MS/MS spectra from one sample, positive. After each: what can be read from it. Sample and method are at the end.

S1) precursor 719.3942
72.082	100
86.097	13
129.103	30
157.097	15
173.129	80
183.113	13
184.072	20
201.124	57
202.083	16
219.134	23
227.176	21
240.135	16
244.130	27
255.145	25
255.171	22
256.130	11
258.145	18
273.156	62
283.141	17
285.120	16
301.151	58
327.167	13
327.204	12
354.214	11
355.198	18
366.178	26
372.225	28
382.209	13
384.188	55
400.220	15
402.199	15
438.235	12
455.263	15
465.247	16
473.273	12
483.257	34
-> Small ions: 86.097 C5H12N+, 72.082 C4H10N+. Elutes at 8.4 min.

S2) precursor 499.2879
70.066	92	C4H8N+
72.082	67	C4H10N+
74.061	11	C3H8NO+
84.045	16	C4H6NO+
84.081	30	C5H10N+
86.097	58	C5H12N+
101.071	10	C4H9N2O+
102.055	11	C4H8NO2+
110.072	23	C5H8N3+
116.071	30	C5H10NO2+
120.081	12	C8H10N+
127.087	32	C6H11N2O+
129.103	40	C6H13N2O+
130.086	10	C6H12NO2+
136.076	40	C8H10NO+
155.082	100	C7H11N2O2+
156.076	9
157.097	11	C7H13N2O2+
169.134	37	C9H17N2O+
172.108	12	C7H14N3O2+
173.092	14	C7H13N2O3+
189.124	14	C8H17N2O3+
197.129	50	C10H17N2O2+
214.118	9
226.155	47	C11H20N3O2+
230.114	12	C9H16N3O4+
254.150	92	C12H20N3O3+
265.118	9
283.177	9
286.176	52	C13H24N3O4+
311.172	13	C14H23N4O4+
343.198	49	C15H27N4O5+
382.246	26	C18H32N5O4+
392.230	10	C19H30N5O4+
410.241	12	C19H32N5O5+ loss of C3H7NO2
481.279	23	C22H37N6O6+ loss of H2O
-> Ion formula probably C22H39N6O7+. Estimated probability 0.59. Elutes at 8.4 min.

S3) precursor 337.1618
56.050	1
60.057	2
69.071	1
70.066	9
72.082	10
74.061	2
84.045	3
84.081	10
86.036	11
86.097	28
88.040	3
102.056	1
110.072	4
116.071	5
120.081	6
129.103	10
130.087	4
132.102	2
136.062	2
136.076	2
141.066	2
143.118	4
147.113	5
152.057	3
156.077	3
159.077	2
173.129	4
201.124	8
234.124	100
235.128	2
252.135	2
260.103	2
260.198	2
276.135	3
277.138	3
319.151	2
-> Reads as metal adduct ion. Estimated probability 0.54. Elutes at 8.4 min.

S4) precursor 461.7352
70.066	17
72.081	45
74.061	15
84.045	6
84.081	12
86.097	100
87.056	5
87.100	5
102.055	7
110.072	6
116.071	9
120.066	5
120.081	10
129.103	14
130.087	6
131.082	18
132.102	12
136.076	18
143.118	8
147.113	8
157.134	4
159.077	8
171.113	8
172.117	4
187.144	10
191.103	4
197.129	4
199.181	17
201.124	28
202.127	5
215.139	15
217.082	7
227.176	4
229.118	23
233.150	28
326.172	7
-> Small ions: 159.077 C6H11N2O3+, 147.113 C6H15N2O2+, 131.082 C5H11N2O2+, 120.081 C8H10N+, 120.066 C4H10NO3+, 116.071 C5H10NO2+, 110.072 C5H8N3+, 102.055 C4H8NO2+, 87.056 C3H7N2O+, 86.097 C5H12N+, 84.081 C5H10N+, 84.045 C4H6NO+, 74.061 C3H8NO+, 72.081 C4H10N+, 70.066 C4H8N+. Possible markers: 86.097 (leucine or isoleucine immonium), 70.066 (proline immonium). Elutes at 8.4 min.

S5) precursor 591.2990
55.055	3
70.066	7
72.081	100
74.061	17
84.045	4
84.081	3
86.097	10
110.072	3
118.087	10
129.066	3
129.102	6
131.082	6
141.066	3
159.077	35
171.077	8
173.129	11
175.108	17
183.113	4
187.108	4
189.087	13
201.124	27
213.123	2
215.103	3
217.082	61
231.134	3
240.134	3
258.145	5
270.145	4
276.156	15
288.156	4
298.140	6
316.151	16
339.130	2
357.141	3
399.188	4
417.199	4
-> Small ions: 171.077 C7H11N2O3+, 159.077 C6H11N2O3+, 131.082 C5H11N2O2+, 118.087 C5H12NO2+, 86.097 C5H12N+, 74.061 C3H8NO+, 72.081 C4H10N+, 70.066 C4H8N+. Elutes at 8.4 min.

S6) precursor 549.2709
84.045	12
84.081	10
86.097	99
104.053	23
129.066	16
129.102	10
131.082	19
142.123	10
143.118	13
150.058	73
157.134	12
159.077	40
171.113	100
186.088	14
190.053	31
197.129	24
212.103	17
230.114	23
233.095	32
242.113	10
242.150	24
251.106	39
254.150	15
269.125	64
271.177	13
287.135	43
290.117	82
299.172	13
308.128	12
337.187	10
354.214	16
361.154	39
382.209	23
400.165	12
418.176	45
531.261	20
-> Mass differences fit H2O to 531.261. Small ions: 159.077 C6H11N2O3+, 131.082 C5H11N2O2+, 129.066 C5H9N2O2+, 86.097 C5H12N+, 84.081 C5H10N+, 84.045 C4H6NO+. Possible markers: 86.097 (leucine or isoleucine immonium). Elutes at 8.4 min.

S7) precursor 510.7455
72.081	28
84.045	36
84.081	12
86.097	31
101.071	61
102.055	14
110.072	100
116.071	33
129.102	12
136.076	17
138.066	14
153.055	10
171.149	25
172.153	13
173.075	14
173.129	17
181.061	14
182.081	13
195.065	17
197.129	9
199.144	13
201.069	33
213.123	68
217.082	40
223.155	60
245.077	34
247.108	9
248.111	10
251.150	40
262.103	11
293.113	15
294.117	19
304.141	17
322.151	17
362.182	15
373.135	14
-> Small ions: 138.066 C6H8N3O+, 116.071 C5H10NO2+, 110.072 C5H8N3+, 102.055 C4H8NO2+, 101.071 C4H9N2O+, 86.097 C5H12N+, 84.081 C5H10N+, 84.045 C4H6NO+, 72.081 C4H10N+. Possible markers: 110.072 (histidine immonium), 86.097 (leucine or isoleucine immonium), 84.045 (glutamate or glutamine fragment). Elutes at 8.4 min.

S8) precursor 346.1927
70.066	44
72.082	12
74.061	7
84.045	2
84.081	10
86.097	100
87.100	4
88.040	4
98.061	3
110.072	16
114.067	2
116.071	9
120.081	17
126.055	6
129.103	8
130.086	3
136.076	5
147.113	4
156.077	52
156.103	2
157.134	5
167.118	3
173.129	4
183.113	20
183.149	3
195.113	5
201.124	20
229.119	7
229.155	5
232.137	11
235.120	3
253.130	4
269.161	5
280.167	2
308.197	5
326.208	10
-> Small ions: 156.077 C6H10N3O2+, 120.081 C8H10N+, 116.071 C5H10NO2+, 110.072 C5H8N3+, 86.097 C5H12N+, 84.081 C5H10N+, 74.061 C3H8NO+, 72.082 C4H10N+, 70.066 C4H8N+. Possible markers: 120.081 (phenylalanine immonium), 110.072 (histidine immonium), 86.097 (leucine or isoleucine immonium). Ranked ion formulas (unconfirmed): C19H25FN3O2+ (score 0.16, explains 81%). Elutes at 8.4 min.

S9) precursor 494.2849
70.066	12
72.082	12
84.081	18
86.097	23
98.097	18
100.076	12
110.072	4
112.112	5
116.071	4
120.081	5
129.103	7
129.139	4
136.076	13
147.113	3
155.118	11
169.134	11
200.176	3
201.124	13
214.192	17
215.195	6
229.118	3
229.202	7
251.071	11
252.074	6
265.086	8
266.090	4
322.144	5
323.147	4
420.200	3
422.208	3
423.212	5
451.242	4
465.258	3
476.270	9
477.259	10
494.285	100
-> Likely formula C28H36N4O4 ([M+H]+, ion C28H37N4O4+). The selected precursor is its M+1 isotope peak. Estimated probability 0.88. Elutes at 8.5 min.

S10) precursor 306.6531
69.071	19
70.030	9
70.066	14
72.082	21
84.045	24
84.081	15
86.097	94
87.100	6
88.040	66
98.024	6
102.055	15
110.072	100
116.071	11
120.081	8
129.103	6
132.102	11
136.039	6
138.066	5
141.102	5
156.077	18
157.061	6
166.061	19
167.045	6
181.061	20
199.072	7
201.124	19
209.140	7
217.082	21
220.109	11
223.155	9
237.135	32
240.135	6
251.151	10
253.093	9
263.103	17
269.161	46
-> Small ions: 102.055 C4H8NO2+, 98.024 C4H4NO2+, 88.040 C3H6NO2+, 86.097 C5H12N+, 84.081 C5H10N+, 84.045 C4H6NO+, 72.082 C4H10N+, 70.066 C4H8N+, 70.030 C3H4NO+, 69.071 C5H9+. Possible markers: 86.097 (leucine or isoleucine immonium), 84.045 (glutamate or glutamine fragment). Elutes at 8.5 min.

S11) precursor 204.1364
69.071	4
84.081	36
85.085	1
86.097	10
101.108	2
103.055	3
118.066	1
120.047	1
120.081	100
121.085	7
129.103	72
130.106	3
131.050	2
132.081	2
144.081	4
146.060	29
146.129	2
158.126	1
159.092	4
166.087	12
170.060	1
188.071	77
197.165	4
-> Small ions: 86.097 C5H12N+, 84.081 C5H10N+. Possible markers: 84.081 (lysine or pipecolate immonium). Elutes at 8.5 min.

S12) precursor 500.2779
70.066	61	C4H8N+
72.082	24	C4H10N+
84.045	6	C4H6NO+
84.081	10	C5H10N+
86.097	100	C5H12N+
88.040	5	C3H6NO2+
102.055	5	C4H8NO2+
106.050	14	C3H8NO3+
110.072	8
115.087	4
116.071	15	C5H10NO2+
120.081	6	C8H10N+
129.103	13
136.076	5	C8H10NO+
143.118	4
156.077	7
169.097	7
171.113	4
171.149	7
173.129	6
187.108	8
199.108	6
199.144	19
201.124	5
203.103	35
215.139	9
219.134	7
227.101	10
242.114	5
255.109	20
273.120	12
284.161	5
340.198	16
357.222	9	C19H34O4P+
358.208	10
368.193	8
-> Ion formula probably C25H43NO7P+. This spectrum alone may not be enough to confirm it. Estimated probability 0.68. Elutes at 8.5 min.

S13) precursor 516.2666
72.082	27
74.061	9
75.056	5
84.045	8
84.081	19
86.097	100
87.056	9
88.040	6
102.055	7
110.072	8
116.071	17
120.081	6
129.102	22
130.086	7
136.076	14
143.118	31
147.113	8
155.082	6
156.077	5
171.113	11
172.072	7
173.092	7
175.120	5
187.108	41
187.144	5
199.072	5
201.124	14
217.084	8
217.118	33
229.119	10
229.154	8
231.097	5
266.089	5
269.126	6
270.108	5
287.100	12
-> Small ions: 173.092 C7H13N2O3+, 172.072 C6H10N3O3+, 147.113 C6H15N2O2+, 120.081 C8H10N+, 116.071 C5H10NO2+, 110.072 C5H8N3+, 102.055 C4H8NO2+, 88.040 C3H6NO2+, 87.056 C3H7N2O+, 86.097 C5H12N+, 84.081 C5H10N+, 84.045 C4H6NO+, 75.056 C2H7N2O+, 74.061 C3H8NO+, 72.082 C4H10N+. Possible markers: 86.097 (leucine or isoleucine immonium), 84.081 (lysine or pipecolate immonium). Elutes at 8.5 min.

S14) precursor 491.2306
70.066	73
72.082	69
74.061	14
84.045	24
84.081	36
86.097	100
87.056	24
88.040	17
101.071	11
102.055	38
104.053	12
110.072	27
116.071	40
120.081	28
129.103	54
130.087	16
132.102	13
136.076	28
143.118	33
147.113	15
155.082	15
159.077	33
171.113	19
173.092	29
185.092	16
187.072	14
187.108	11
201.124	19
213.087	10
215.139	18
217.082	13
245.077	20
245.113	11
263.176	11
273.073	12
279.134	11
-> Small ions: 173.092 C7H13N2O3+, 159.077 C6H11N2O3+, 147.113 C6H15N2O2+, 120.081 C8H10N+, 116.071 C5H10NO2+, 110.072 C5H8N3+, 102.055 C4H8NO2+, 101.071 C4H9N2O+, 88.040 C3H6NO2+, 87.056 C3H7N2O+, 86.097 C5H12N+, 84.081 C5H10N+, 84.045 C4H6NO+, 74.061 C3H8NO+, 72.082 C4H10N+, 70.066 C4H8N+. Possible markers: 120.081 (phenylalanine immonium), 110.072 (histidine immonium), 86.097 (leucine or isoleucine immonium). Elutes at 8.5 min.

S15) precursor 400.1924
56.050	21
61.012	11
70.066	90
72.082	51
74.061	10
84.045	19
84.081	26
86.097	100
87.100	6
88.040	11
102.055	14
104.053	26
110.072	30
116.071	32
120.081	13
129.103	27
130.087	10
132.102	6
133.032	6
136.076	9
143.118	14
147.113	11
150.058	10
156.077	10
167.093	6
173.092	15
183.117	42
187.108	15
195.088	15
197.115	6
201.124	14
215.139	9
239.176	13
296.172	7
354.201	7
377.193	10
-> Small ions: 173.092 C7H13N2O3+, 156.077 C6H10N3O2+, 147.113 C6H15N2O2+, 120.081 C8H10N+, 116.071 C5H10NO2+, 110.072 C5H8N3+, 102.055 C4H8NO2+, 88.040 C3H6NO2+, 86.097 C5H12N+, 84.081 C5H10N+, 84.045 C4H6NO+, 74.061 C3H8NO+, 72.082 C4H10N+, 70.066 C4H8N+, 56.050 C3H6N+. Possible markers: 110.072 (histidine immonium), 86.097 (leucine or isoleucine immonium), 84.081 (lysine or pipecolate immonium). Ranked ion formulas (unconfirmed): C14H30N3O10+ (score 0.18, explains 88%). Elutes at 8.5 min.

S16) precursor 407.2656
70.066	20	C4H8N+
72.082	20	C4H10N+
74.061	3
84.045	5	C4H6NO+
84.081	54	C5H10N+
86.097	44	C5H12N+
88.040	4	C3H6NO2+
101.108	7	C5H13N2+
102.055	3
110.072	8	C5H8N3+
116.071	7	C5H10NO2+
120.081	10	C8H10N+
129.103	100	C6H13N2O+
130.050	3
130.087	4
132.102	2
136.076	4
143.118	11	C7H15N2O+
147.077	6	C5H11N2O3+
147.113	4
156.077	3
159.077	5	C6H11N2O3+
166.086	2
171.113	3
173.129	4	C8H17N2O2+
197.165	7	C11H21N2O+
201.124	5	C9H17N2O3+
224.176	5	C12H22N3O+
225.160	3
233.165	3
235.120	4	C11H15N4O2+
242.187	9	C12H24N3O2+
244.166	2
260.197	3
279.171	4
407.267	6	C21H35N4O4+ precursor
-> Likely formula C21H34N4O4 ([M+H]+, ion C21H35N4O4+). Likely class: Polypeptides. Estimated probability 0.97. Elutes at 8.5 min.
Ranked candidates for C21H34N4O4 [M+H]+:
- Lys-Leu-Phe, CC(C)CC(NC(=O)C(N)CCCCN)C(=O)NC(Cc1ccccc1)C(=O)O, p=0.17
- Lys-Ile-Phe, CCC(C)C(NC(=O)C(N)CCCCN)C(=O)NC(Cc1ccccc1)C(=O)O, p=0.12
- Leu-Lys-Phe, CC(C)CC(N)C(=O)NC(CCCCN)C(=O)NC(Cc1ccccc1)C(=O)O, p=0.05
- none of these, p=0.66

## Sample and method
Species: Mus musculus
Instrument: Q-Exactive
Study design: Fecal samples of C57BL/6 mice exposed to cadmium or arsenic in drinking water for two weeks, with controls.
This injection: material: feces; time: 2 weeks exposure; method: nanoLC Q-Exactive positive DDA; strain: C57BL/6; medium: drinking water
Dataset: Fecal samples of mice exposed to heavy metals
